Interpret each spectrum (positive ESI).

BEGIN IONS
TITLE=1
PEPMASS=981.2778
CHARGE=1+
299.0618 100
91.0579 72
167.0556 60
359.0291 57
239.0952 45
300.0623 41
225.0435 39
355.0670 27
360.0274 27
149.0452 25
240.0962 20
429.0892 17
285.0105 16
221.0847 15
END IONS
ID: Reads as siloxane background ion. (p = 0.95). Elutes at 733 s.

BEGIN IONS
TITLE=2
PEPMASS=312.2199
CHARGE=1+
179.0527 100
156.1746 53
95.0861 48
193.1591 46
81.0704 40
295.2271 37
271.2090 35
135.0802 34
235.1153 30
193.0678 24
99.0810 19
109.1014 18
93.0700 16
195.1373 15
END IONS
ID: Fragments with one fitting formula: 156.1746 C10H22N+, 109.1014 C8H13+, 99.0810 C6H11O+, 95.0861 C7H11+, 93.0700 C7H9+, 81.0704 C6H9+. Elutes at 636 s.

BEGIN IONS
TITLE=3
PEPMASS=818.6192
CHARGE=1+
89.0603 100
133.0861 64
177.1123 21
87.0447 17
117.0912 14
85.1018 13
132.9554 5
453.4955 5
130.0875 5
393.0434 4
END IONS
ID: Ion C41H88NO14+, likely [M+NH4]+ of C41H84O14; structure open. (p = 0.83). Elutes at 689 s.
Candidates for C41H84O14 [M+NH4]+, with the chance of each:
CCCCCCCCCCCCCCCOCCOCCOCCOCCOCCOCCOCCOCCOCCOCCOCCOCCOCCO (50%)
other (50%)
Peak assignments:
85.1018 = C6H13+
87.0447 = C4H7O2+
89.0603 = C4H9O2+
117.0912 = C6H13O2+
133.0861 = C6H13O3+
177.1123 = C8H17O4+

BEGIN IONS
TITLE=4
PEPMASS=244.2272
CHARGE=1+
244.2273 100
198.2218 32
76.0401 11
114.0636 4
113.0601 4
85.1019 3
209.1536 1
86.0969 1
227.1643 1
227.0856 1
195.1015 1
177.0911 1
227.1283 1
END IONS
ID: [M+H]+ of C14H29NO2; a weak lead is 2-(dodecylamino)acetic acid, CCCCCCCCCCCCNCC(=O)O or something close to it. Class: Carboxylic acids and derivatives. (p = 0.62). Elutes at 529 s.
Candidates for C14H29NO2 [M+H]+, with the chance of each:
2-(dodecylamino)acetic acid, CCCCCCCCCCCCNCC(=O)O (62%)
other (38%)
Peak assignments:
76.0401 = C2H6NO2+ (loss of C12H24)
85.1019 = C6H13+ (loss of C8H17NO2)
113.0601 = C6H9O2+ (loss of C8H21N)
198.2218 = C13H28N+ (loss of CH2O2)
244.2273 = precursor

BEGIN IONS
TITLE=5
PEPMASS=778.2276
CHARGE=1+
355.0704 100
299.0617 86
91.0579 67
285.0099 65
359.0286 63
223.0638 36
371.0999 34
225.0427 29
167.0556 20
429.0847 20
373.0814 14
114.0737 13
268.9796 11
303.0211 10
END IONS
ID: Reads as siloxane background ion. (p = 0.95). Elutes at 720 s.

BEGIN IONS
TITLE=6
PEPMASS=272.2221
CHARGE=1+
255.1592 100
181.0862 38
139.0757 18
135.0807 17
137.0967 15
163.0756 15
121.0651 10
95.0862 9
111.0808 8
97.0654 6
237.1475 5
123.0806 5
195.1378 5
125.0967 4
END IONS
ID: The ion is C15H30NO3+. A better scan would help confirm this. Elutes at 489 s.

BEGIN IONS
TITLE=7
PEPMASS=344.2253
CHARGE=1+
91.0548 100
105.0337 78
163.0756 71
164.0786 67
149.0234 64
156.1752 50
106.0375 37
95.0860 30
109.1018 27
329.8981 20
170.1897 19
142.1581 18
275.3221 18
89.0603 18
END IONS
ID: Best ion formula, uncertain: C18H34NO3S+. (p = 0.79). Elutes at 630 s.
Peak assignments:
91.0548 = C7H7+
95.0860 = C7H11+
105.0337 = C7H5O+
109.1018 = C8H13+
156.1752 = C10H22N+ (loss of C8H12O3S)
163.0756 = C10H11O2+ (loss of C8H23NOS)
170.1897 = C11H24N+ (loss of C7H10O3S)

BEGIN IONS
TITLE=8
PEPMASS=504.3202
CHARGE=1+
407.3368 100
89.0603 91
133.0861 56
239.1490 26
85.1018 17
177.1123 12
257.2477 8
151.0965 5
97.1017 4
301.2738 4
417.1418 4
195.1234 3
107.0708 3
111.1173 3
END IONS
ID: [M+NH4]+ of C22H46O9S; probably C12-alkyl-5-ethoxy-sulfate, CCCCCCCCCCCCOCCOCCOCCOCCOCCOS(=O)(=O)O or a near isomer. Class: Organic sulfuric acids and derivatives. (p = 0.74). Elutes at 646 s.
Candidates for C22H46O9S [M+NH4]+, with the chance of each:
C12-alkyl-5-ethoxy-sulfate, CCCCCCCCCCCCOCCOCCOCCOCCOCCOS(=O)(=O)O (74%)
other (26%)
Peak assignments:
85.1018 = C6H13+
89.0603 = C4H9O2+
97.1017 = C7H13+
133.0861 = C6H13O3+
151.0965 = C6H15O4+
177.1123 = C8H17O4+
239.1490 = C10H23O6+
257.2477 = C16H33O2+
407.3368 = C22H47O6+ (loss of H3NO3S)

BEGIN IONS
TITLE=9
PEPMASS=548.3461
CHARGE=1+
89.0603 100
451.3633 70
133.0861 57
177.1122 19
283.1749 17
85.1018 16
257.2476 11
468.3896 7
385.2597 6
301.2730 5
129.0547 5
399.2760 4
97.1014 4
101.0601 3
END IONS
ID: [M+NH4]+ of C24H50O10S; a weak lead is CCCCCCCCCCCCOCCOCCOCCOCCOCCOCCOS(=O)(=O)O or something close to it. Class: Organic sulfuric acids and derivatives. (p = 0.70). Elutes at 651 s.
Candidates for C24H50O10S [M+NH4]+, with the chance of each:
CCCCCCCCCCCCOCCOCCOCCOCCOCCOCCOS(=O)(=O)O (70%)
other (30%)
Peak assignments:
85.1018 = C6H13+
89.0603 = C4H9O2+
129.0547 = C6H9O3+
133.0861 = C6H13O3+
177.1122 = C8H17O4+
257.2476 = C16H33O2+
283.1749 = C12H27O7+
385.2597 = C21H37O6+ (loss of C3H17NO4S)
451.3633 = C24H51O7+ (loss of H3NO3S)

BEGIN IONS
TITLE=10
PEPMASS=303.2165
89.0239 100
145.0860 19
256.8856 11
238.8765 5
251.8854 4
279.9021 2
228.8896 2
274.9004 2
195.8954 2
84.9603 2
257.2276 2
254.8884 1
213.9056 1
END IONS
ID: Candidate ion formulas, none certain: C16H31O5+ (45% of fragment height). If right, neutral C16H30O5, [M+H]+. Under C16H31O5+: main product ions: 145.0860 C7H13O3+, 89.0239 C3H5O3+. Elutes at 795 s.

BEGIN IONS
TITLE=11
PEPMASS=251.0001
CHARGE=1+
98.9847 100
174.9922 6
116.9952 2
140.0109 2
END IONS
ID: The ion is C6H14Cl2O4P+. Elutes at 560 s.

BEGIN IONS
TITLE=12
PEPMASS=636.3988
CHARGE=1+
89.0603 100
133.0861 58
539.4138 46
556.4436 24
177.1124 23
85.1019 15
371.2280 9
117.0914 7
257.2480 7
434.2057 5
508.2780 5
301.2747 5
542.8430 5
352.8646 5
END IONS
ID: [M+NH4]+ of C28H58O12S; probably CCCCCCCCCCCCOCCOCCOCCOCCOCCOCCOCCOCCOS(=O)(=O)O or a near isomer. Class: Organic sulfuric acids and derivatives. (p = 0.71). Elutes at 670 s.
Candidates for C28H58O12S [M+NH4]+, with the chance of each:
CCCCCCCCCCCCOCCOCCOCCOCCOCCOCCOCCOCCOS(=O)(=O)O (71%)
other (29%)
Peak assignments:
85.1019 = C6H13+
89.0603 = C4H9O2+
117.0914 = C6H13O2+
133.0861 = C6H13O3+
177.1124 = C8H17O4+
257.2480 = C16H33O2+
301.2747 = C18H37O3+
371.2280 = C16H35O9+
434.2057 = C16H36NO10S+

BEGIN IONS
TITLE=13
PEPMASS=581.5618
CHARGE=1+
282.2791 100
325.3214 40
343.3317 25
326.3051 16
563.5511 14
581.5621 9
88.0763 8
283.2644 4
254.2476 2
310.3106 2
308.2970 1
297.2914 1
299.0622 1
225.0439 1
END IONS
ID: [M+H]+ of C36H72N2O3; a weak lead is CCCCCCCCCCCCCCCC(=O)NCCN(CCO)C(=O)CCCCCCCCCCCCCCC or something close to it. Class: Fatty Acyls. (p = 0.57). Elutes at 734 s.
Candidates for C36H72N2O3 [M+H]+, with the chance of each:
CCCCCCCCCCCCCCCC(=O)NCCN(CCO)C(=O)CCCCCCCCCCCCCCC (57%)
other (43%)
Peak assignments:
88.0763 = C4H10NO+
282.2791 = C18H36NO+
325.3214 = C20H41N2O+
326.3051 = C20H40NO2+
343.3317 = C20H43N2O2+
563.5511 = C36H71N2O2+ (loss of H2O)
581.5621 = precursor

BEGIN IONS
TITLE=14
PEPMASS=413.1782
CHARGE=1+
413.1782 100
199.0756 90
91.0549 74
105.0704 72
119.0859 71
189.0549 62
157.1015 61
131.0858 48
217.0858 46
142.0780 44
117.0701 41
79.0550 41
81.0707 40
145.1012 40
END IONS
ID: Fragments with one fitting formula: 157.1015 C12H13+, 145.1012 C11H13+, 131.0858 C10H11+, 119.0859 C9H11+, 117.0701 C9H9+, 105.0704 C8H9+, 91.0549 C7H7+, 79.0550 C6H7+. Possible markers: 91.0549 (benzyl or tropylium). Candidate ion formulas, none certain: C24H29O4S+ (95% of fragment height); C18H30NaO9+ (95% of fragment height). Elutes at 535 s.

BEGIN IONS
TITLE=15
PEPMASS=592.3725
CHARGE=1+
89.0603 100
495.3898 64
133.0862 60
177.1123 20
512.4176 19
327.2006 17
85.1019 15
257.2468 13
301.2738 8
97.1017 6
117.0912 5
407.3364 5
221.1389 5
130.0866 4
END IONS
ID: [M+NH4]+ of C26H54O11S; a weak lead is CCCCCCCCCCCCOCCOCCOCCOCCOCCOCCOCCOS(=O)(=O)O or something close to it. Class: Organic sulfuric acids and derivatives. (p = 0.57). Elutes at 652 s.
Candidates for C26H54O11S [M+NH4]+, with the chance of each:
CCCCCCCCCCCCOCCOCCOCCOCCOCCOCCOCCOS(=O)(=O)O (57%)
other (43%)
Peak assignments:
85.1019 = C6H13+
89.0603 = C4H9O2+
97.1017 = C7H13+
117.0912 = C6H13O2+
133.0862 = C6H13O3+
177.1123 = C8H17O4+
221.1389 = C10H21O5+
301.2738 = C18H37O3+
407.3364 = C22H47O6+ (loss of C4H11NO5S)
495.3898 = C26H55O8+ (loss of H3NO3S)

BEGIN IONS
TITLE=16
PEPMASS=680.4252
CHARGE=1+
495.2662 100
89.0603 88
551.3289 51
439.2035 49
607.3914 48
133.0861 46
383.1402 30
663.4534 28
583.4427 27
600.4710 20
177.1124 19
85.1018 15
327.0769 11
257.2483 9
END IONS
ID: Best ion formula, uncertain: C30H66NO13S+. Elutes at 670 s.

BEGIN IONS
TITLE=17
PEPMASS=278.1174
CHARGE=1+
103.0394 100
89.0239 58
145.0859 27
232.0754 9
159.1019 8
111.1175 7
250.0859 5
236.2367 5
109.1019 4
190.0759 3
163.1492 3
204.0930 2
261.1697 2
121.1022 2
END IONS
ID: Best ion formula, uncertain: C18H16NO2+. Much of the strong signal is not assigned to this ion. Elutes at 607 s.

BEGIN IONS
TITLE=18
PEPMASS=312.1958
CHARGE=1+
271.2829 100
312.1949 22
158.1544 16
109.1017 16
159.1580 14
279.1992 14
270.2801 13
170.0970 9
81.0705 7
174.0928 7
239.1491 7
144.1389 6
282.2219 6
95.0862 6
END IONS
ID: Fragments with one fitting formula: 170.0970 C12H12N+, 158.1544 C9H20NO+, 144.1389 C8H18NO+, 109.1017 C8H13+, 95.0862 C7H11+, 81.0705 C6H9+. Elutes at 671 s.

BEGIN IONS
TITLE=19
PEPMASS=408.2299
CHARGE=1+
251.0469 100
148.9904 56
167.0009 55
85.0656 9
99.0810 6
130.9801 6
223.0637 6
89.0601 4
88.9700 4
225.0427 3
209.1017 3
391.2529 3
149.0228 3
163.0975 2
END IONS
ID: Fragments with one fitting formula: 99.0810 C6H11O+, 85.0656 C5H9O+. Elutes at 657 s.

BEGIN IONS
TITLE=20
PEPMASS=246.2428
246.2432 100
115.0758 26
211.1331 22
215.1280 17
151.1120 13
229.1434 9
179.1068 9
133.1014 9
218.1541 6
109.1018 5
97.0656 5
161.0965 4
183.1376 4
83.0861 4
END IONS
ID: Best ion formula, uncertain: C14H32NO2+. Elutes at 480 s.

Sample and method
Source given for the study: environmental samples
MS platform: Q Exactive
Setting: surface seawater, pier
Material: seawater dissolved organic matter
Method: acidic mobile phase
Project: 2D-DOM I
Repository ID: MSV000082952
